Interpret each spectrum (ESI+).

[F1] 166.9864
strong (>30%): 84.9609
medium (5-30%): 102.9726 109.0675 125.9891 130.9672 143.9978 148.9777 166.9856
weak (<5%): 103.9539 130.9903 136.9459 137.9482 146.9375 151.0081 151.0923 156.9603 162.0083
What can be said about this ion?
Likely inorganic or metal-containing ion. RT 0.7 min.

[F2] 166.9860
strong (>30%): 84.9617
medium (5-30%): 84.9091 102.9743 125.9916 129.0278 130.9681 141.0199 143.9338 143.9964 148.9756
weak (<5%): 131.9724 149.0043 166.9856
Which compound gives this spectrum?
Likely inorganic or metal-containing ion. RT 0.8 min.

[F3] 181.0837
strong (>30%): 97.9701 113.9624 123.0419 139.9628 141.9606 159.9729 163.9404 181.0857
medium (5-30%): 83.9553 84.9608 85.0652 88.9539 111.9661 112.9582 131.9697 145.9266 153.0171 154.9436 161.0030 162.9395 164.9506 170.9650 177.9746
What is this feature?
Likely inorganic or metal-containing ion. A better scan would help confirm this. RT 1.0 min.

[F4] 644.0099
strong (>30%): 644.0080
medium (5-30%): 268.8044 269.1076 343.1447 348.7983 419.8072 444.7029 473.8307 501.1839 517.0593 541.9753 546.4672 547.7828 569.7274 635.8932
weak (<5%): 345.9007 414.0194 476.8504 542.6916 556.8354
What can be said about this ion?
Likely inorganic or metal-containing ion. RT 0.9 min.

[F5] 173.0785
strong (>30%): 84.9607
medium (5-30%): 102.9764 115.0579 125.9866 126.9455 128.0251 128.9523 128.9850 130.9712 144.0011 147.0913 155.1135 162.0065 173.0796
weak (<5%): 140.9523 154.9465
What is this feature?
Likely inorganic or metal-containing ion. RT 0.8 min.

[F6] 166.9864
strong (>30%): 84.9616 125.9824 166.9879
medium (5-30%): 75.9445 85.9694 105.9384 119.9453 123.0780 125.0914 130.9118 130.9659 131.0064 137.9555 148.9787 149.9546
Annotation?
Likely inorganic or metal-containing ion. RT 0.8 min.

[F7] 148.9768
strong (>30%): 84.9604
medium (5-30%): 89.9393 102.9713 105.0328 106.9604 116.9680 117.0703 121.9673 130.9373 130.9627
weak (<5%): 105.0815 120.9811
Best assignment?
Likely iron adduct ion: FeC2H7NO3+. RT 0.6 min.

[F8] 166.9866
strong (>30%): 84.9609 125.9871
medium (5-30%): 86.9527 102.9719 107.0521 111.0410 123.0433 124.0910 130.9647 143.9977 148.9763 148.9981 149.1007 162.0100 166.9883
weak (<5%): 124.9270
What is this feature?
Likely inorganic or metal-containing ion. RT 0.9 min.

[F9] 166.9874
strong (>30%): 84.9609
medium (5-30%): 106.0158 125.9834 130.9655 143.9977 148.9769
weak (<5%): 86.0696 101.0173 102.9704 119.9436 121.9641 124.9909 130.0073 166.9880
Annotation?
Likely inorganic or metal-containing ion. RT 0.7 min.

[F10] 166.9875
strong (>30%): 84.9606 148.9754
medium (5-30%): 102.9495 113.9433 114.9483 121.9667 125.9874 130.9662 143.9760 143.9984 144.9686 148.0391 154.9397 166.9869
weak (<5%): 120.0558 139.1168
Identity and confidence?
Likely inorganic or metal-containing ion. RT 0.8 min.

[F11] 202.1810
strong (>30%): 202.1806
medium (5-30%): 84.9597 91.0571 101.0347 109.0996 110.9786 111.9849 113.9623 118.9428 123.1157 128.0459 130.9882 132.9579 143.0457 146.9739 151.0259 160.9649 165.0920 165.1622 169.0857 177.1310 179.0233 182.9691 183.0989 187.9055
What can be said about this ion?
Ion formula probably C11H24NO2+. A better scan would help confirm this. Much of the strong signal is not assigned to this ion. RT 0.6 min.

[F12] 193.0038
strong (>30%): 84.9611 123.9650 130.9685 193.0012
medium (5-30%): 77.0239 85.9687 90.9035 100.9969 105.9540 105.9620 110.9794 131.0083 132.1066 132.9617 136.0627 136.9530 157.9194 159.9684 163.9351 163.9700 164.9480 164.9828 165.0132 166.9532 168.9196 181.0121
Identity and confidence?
Likely inorganic or metal-containing ion. RT 0.6 min.

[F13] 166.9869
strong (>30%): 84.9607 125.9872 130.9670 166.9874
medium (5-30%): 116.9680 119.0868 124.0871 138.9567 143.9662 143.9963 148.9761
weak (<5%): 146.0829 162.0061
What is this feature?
Likely inorganic or metal-containing ion. RT 0.7 min.

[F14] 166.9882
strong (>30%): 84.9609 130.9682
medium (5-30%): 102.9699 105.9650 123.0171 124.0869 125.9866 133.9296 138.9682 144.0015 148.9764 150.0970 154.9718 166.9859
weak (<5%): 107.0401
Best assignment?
Likely inorganic or metal-containing ion. RT 0.7 min.

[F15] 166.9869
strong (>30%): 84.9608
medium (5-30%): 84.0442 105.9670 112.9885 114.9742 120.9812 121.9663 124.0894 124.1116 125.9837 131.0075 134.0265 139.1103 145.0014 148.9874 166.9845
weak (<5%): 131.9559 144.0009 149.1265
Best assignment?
Likely inorganic or metal-containing ion. A better scan would help confirm this. RT 0.7 min.

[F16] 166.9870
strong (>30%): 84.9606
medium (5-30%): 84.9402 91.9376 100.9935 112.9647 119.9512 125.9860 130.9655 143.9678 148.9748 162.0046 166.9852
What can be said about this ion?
Likely inorganic or metal-containing ion. RT 0.8 min.

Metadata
Organism or sample type: Mus musculus
MS platform: maXis 4G
Preparation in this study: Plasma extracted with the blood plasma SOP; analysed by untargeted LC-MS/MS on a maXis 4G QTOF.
Group: specific-pathogen-free mouse
Dataset: Nobel twin study blood plasma
Repository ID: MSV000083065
